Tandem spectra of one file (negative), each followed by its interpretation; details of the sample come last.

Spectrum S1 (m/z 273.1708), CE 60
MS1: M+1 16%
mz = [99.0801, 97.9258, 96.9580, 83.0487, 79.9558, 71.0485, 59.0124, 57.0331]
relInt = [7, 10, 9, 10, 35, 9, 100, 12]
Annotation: Tentative composition C14H25O5-. This scan alone may not settle the call. Retention time: 210 s.

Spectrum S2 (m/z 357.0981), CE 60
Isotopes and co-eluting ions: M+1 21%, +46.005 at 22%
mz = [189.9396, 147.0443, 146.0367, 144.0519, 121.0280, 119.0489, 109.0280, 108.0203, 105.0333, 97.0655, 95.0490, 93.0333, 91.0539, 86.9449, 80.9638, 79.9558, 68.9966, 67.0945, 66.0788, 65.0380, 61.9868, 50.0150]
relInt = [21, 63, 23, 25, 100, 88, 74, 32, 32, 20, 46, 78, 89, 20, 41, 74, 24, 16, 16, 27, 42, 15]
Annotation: Tentative composition C19H17O7-. Retention time: 212 s.

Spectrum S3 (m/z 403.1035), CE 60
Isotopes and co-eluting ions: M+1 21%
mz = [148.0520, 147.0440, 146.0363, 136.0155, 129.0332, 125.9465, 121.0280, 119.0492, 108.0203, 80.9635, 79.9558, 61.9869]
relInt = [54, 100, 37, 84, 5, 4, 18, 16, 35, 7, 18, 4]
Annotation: Tentative composition C20H19O9-. Another ion of the same compound would help confirm this. Retention time: 202 s.

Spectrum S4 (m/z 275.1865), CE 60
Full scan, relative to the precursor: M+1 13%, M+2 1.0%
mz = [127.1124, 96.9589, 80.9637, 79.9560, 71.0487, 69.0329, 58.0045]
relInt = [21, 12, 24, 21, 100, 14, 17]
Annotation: Tentative composition C14H27O5-. This scan alone may not settle the call. Retention time: 204 s.

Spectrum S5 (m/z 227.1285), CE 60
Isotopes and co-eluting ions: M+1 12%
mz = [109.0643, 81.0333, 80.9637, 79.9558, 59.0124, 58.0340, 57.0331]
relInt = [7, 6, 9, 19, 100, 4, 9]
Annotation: Tentative composition C12H19O4-. Retention time: 200 s.

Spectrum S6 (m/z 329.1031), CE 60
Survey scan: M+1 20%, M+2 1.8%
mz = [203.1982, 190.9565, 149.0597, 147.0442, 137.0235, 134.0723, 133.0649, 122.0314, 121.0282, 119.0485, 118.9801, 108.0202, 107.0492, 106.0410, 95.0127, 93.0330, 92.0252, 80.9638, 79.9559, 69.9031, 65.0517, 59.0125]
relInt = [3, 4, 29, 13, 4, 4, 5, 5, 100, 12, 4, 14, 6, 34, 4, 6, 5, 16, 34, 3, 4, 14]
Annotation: Ion C18H17O6-, likely [M-H]- of C18H18O6; structure open. Retention time: 208 s.

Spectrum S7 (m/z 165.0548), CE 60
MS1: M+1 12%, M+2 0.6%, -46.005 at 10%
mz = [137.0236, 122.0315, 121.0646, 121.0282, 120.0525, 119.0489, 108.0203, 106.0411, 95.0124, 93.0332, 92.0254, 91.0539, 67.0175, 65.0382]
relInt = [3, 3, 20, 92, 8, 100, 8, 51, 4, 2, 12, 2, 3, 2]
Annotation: Composition C9H9O3-; not identified further. Retention time: 206 s.

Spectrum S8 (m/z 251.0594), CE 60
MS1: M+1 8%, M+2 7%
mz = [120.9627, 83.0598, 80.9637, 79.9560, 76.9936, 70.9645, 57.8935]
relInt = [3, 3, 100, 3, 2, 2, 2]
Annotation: Composition C9H15O6S-; not identified further. This scan alone may not settle the call. Retention time: 208 s.

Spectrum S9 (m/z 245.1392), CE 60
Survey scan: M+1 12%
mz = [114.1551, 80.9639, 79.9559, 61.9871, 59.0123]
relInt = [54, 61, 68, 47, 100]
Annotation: Tentative composition C12H21O5-. Some main peaks are unassigned, so the spectrum may be mixed. Retention time: 210 s.

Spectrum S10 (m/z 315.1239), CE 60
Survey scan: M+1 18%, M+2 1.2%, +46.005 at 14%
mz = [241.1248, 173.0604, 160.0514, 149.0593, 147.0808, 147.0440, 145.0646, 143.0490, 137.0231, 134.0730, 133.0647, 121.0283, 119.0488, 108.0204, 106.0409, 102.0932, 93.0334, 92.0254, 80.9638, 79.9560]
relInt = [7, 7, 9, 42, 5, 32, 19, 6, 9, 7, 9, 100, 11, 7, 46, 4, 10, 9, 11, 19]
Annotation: Tentative composition C18H19O5-. Retention time: 204 s.

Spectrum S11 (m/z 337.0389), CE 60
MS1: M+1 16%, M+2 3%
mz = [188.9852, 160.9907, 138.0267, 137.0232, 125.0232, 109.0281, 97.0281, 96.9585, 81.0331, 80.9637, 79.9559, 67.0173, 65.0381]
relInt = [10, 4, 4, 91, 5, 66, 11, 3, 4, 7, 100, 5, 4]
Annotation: Ion C15H13O7S-, likely [M-H]- of C15H14O7S; structure open. Retention time: 204 s.

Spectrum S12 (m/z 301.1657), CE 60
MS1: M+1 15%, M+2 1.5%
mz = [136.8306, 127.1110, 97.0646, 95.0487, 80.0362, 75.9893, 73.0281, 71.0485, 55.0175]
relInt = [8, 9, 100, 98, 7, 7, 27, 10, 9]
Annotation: Ion C15H25O6-, likely [M-H]- of C15H26O6; structure open. Retention time: 200 s.

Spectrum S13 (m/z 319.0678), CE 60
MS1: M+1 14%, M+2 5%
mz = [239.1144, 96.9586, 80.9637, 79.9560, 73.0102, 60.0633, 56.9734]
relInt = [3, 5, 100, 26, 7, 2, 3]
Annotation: Likely inorganic or metal-containing ion. Estimated probability 0.80. Retention time: 212 s.

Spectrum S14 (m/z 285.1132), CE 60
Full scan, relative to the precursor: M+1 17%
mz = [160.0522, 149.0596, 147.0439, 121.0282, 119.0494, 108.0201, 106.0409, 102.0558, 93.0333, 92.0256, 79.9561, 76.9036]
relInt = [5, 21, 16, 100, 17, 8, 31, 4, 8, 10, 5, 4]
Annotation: Tentative composition C17H17O4-. Retention time: 208 s.

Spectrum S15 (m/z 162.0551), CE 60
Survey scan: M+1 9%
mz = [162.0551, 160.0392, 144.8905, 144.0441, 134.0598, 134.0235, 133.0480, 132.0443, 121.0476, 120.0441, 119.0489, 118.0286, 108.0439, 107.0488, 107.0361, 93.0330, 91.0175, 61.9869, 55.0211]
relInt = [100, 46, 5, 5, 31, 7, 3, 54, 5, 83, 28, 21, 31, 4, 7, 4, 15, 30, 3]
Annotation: Losses from the precursor: CO to 134.0598, CH2O to 132.0443, C2H2O to 120.0441, HNCO to 119.0489. Retention time: 204 s.

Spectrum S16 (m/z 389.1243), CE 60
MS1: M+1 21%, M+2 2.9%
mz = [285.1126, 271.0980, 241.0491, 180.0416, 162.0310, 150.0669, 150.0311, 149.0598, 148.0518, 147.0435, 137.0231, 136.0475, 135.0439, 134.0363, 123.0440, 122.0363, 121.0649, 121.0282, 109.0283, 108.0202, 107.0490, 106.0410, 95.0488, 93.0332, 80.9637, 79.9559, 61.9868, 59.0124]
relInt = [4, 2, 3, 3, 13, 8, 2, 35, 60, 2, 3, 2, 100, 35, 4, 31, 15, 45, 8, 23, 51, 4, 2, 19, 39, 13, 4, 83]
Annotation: Tentative composition C20H21O8-. Another ion of the same compound would help confirm this. Retention time: 210 s.

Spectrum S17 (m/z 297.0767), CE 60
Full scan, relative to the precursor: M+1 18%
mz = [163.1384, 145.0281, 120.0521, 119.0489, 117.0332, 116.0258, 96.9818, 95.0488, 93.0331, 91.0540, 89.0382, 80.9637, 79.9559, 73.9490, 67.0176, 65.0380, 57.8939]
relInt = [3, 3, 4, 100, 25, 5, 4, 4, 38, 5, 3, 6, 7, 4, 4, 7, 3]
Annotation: Tentative composition C17H13O5-. Another ion of the same compound would help confirm this. Retention time: 215 s.

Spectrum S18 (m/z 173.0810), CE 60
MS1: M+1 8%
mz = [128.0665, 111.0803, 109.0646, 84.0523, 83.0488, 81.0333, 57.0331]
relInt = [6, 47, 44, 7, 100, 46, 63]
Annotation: Ion C8H13O4-, likely [M-H]- of C8H14O4; structure open. Retention time: 200 s.

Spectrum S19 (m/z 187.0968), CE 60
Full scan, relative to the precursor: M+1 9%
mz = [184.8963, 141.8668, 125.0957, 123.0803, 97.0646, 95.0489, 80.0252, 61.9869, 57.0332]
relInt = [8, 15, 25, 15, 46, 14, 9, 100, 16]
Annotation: Tentative composition C9H15O4-. Some main peaks are unassigned, so the spectrum may be mixed. Retention time: 212 s.

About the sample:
Organism: Rattus norvegicus
Acquired on: Thermo Q Exactive Orbitrap
Health: CCl4-induced liver fibrosis
Material: feces
Treatment: normal saline (CCl4 model control)
Time: 2 weeks
Run details: sample source: normal saline; concentration: 0.90%
Study: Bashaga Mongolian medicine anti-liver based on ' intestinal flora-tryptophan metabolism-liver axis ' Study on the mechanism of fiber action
